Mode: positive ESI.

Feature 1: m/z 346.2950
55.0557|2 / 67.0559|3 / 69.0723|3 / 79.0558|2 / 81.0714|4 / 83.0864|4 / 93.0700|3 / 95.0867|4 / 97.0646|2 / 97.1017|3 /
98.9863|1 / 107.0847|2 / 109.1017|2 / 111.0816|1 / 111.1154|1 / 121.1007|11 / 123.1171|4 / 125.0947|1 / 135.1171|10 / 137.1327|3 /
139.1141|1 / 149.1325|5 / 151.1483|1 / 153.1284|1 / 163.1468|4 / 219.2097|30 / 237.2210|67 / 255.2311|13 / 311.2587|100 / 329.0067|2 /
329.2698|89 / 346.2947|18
Likely formula C19H36O4 ([M+NH4]+, ion C19H40NO4+). Class: Glycerolipids. (p = 0.98). It comes off at 115 s.
Peak assignments: 346.2947 C19H40NO4+ (precursor); 329.2698 C19H37O4+ loss of NH3; 311.2587 C19H35O3+ loss of H2O + NH3; 255.2311 C16H31O2+ loss of C3H9NO2; 237.2210 C16H29O+; 219.2097 C16H27+; 149.1325 C11H17+; 135.1171 C10H15+; 121.1007 C9H13+

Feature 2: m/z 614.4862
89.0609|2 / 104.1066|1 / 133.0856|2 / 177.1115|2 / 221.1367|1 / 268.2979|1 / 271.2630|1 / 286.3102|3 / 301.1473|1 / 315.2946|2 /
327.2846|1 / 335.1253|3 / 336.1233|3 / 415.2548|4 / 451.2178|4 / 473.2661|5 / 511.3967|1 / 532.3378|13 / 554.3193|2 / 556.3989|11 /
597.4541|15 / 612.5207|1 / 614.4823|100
Likely formula C31H64O10 ([M+NH4]+, ion C31H68NO10+). It comes off at 118 s.

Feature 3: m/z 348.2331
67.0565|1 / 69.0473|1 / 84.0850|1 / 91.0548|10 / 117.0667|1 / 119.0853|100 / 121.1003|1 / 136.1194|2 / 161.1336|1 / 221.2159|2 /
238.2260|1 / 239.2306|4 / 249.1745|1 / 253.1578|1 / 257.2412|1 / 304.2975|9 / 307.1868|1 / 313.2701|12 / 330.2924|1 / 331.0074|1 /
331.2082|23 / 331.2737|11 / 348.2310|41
Candidate ion formulas, none certain: C24H30NO+, score 0.78. If right, neutral C24H29NO, [M+H]+. Under C24H30NO+: main product ions: 119.0853 C9H11+, 91.0548 C7H7+. It comes off at 119 s.

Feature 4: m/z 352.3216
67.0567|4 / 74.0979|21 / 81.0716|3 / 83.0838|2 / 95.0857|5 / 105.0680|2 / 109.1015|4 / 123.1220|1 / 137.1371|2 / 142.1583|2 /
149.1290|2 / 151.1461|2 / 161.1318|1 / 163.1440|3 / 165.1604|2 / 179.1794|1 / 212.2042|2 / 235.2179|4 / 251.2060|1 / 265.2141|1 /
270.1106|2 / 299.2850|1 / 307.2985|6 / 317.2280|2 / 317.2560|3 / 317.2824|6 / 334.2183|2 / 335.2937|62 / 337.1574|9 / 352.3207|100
Ion formula C22H42NO2+; adduct and structure open. A better scan would help confirm this. (p = 0.95). It comes off at 119 s.
Peak assignments: 352.3207 C22H42NO2+ (precursor); 335.2937 C22H39O2+ loss of NH3; 317.2824 C22H37O+ loss of H2O + NH3; 307.2985 C21H39O+ loss of CH3NO; 109.1015 C8H13+; 95.0857 C7H11+

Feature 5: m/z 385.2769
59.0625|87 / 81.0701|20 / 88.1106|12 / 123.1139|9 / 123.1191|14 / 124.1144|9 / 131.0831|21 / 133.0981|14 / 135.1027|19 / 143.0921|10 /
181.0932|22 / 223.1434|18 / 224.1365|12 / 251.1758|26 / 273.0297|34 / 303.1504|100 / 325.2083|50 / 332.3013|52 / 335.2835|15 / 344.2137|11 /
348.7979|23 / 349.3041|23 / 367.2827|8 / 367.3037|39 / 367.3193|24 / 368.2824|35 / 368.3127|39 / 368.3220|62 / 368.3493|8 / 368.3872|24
By mass alone: 143.0921 C5H11N4O+, 81.0701 C6H9+. It comes off at 119 s.

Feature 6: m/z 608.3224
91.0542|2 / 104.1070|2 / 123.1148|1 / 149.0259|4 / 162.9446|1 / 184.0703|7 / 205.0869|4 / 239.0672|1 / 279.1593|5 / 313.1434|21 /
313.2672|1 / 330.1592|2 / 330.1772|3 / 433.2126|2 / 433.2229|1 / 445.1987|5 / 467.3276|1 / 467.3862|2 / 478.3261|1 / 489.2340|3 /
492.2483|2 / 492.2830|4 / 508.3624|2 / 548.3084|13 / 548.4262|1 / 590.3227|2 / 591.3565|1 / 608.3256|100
By mass alone: 104.1070 C5H14NO+, 91.0542 C7H7+. It comes off at 121 s.

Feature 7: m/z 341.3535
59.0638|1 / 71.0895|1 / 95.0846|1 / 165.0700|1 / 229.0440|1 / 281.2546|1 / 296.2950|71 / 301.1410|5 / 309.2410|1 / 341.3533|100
Likely formula C21H44N2O ([M+H]+, ion C21H45N2O+). (p = 0.76). It comes off at 122 s.
Peak assignments: 341.3533 C21H45N2O+ (precursor); 296.2950 C19H38NO+ loss of C2H7N
Structure candidates for C21H44N2O [M+H]+, most likely first: N-[3-(dimethylamino)propyl]hexadecanamide, CCCCCCCCCCCCCCCC(=O)NCCCN(C)C, p=46%; other, p=54%

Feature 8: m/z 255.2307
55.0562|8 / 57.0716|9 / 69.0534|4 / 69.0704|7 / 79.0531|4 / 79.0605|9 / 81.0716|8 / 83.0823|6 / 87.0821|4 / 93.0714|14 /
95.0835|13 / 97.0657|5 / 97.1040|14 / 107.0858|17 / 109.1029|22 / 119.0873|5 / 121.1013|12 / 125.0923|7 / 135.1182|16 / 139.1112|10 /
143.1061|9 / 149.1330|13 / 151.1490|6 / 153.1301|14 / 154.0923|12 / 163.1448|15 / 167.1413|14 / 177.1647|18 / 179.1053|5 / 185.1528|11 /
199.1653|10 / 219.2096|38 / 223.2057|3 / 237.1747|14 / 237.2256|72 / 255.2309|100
Ion formula C16H31O2+; adduct and structure open. It comes off at 126 s.

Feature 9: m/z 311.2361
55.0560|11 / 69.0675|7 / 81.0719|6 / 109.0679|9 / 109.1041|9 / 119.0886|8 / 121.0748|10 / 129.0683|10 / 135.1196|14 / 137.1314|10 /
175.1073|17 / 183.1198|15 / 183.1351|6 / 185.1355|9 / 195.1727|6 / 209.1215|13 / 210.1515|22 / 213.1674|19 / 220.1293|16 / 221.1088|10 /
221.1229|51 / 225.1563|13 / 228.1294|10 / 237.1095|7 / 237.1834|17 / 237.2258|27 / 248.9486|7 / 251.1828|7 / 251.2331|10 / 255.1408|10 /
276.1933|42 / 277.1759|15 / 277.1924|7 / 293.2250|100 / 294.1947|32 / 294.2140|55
Best ion formula, uncertain: C22H31O+. It comes off at 127 s.

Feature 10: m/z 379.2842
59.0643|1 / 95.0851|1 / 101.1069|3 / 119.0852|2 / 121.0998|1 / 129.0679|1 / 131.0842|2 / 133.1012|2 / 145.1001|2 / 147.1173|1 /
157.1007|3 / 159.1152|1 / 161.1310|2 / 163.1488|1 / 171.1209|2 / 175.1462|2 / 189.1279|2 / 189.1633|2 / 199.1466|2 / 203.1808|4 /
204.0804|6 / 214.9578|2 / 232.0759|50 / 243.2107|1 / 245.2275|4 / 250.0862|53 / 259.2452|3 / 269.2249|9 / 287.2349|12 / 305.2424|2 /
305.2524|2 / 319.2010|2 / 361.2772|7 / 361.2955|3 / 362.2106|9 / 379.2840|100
Ion formula C23H39O4+; adduct and structure open. A better scan would help confirm this. It comes off at 127 s.

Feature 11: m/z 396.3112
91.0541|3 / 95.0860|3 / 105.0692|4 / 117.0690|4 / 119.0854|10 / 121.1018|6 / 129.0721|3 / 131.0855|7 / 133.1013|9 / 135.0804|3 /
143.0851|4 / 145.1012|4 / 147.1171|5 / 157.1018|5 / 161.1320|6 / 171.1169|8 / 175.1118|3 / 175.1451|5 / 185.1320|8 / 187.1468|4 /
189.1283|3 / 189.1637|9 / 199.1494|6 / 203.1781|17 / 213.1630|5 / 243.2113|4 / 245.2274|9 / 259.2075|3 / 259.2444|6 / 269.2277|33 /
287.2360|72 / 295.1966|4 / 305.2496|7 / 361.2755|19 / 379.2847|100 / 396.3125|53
Tentatively the lipid MG 20:4 (C23H38O4, [M+NH4]+). (p = 0.65). It comes off at 127 s.
Peak assignments: 396.3125 C23H42NO4+ (precursor); 379.2847 C23H39O4+ loss of NH3; 361.2755 C23H37O3+ loss of H2O + NH3; 287.2360 C20H31O+; 269.2277 C20H29+; 245.2274 C18H29+; 213.1630 C16H21+; 203.1781 C15H23+; 199.1494 C15H19+; 189.1637 C14H21+; 185.1320 C14H17+; 171.1169 C13H15+; 161.1320 C12H17+; 157.1018 C12H13+; 147.1171 C11H15+; 145.1012 C11H13+; 143.0851 C11H11+; 133.1013 C10H13+; 131.0855 C10H11+; 121.1018 C9H13+; 119.0854 C9H11+

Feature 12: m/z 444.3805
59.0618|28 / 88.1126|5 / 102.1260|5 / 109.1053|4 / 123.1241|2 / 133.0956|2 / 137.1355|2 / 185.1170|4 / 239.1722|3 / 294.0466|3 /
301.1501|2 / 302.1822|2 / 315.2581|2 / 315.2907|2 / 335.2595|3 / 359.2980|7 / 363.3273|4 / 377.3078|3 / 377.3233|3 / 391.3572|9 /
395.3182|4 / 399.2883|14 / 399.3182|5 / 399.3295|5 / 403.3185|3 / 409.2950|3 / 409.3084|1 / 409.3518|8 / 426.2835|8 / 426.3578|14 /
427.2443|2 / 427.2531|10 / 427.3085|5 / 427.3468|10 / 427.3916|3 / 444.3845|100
By mass alone: 88.1126 C5H14N+. It comes off at 128 s.

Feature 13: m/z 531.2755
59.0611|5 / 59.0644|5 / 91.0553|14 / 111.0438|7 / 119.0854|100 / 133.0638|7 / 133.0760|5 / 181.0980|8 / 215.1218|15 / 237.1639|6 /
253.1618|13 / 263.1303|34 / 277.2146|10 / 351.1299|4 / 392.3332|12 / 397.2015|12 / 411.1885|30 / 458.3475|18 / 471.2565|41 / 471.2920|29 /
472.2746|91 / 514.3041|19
Best ion formula, uncertain: C33H39O6+. This ion alone may not settle the call. It comes off at 128 s.

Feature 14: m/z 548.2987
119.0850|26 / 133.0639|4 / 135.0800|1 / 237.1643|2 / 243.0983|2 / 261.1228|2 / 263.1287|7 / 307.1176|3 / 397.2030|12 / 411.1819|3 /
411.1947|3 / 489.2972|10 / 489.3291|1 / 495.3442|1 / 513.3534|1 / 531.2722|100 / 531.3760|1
Likely formula C33H38O6 ([M+NH4]+, ion C33H42NO6+). (p = 0.89). It comes off at 129 s.
Peak assignments: 531.2722 C33H39O6+ loss of NH3; 489.2972 C32H41O4+ loss of CHNO2; 263.1287 C15H19O4+; 133.0639 C9H9O+; 119.0850 C9H11+

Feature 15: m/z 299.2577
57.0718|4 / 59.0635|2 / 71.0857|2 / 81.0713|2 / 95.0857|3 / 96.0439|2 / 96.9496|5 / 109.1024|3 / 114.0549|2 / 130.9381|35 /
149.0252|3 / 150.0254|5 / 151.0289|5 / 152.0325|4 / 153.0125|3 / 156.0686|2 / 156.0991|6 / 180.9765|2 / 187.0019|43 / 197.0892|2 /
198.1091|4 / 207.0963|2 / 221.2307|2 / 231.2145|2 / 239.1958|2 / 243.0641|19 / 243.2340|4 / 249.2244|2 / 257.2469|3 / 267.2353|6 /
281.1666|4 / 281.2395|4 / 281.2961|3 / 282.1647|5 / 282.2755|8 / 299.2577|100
Best ion formula, uncertain: C18H35O3+. A better scan would help confirm this. It comes off at 130 s.

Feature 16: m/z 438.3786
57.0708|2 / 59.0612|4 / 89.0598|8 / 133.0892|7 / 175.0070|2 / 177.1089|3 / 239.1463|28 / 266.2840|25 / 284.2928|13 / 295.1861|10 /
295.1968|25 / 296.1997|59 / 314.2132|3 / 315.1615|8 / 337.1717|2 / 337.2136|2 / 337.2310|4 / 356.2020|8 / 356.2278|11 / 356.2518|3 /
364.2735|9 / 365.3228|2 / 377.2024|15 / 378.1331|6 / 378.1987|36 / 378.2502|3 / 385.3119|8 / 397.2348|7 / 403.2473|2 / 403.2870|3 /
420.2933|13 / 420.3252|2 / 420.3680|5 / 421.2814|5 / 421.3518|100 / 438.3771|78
Likely formula C23H48O6 ([M+NH4]+, ion C23H52NO6+). It comes off at 132 s.

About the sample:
Source: Mus musculus
Sample metadata: genotype: RAGE knockout; method: QTOF positive mode; material: macrophages; treatment: adipocyte conditioned medium, BSA
Dataset: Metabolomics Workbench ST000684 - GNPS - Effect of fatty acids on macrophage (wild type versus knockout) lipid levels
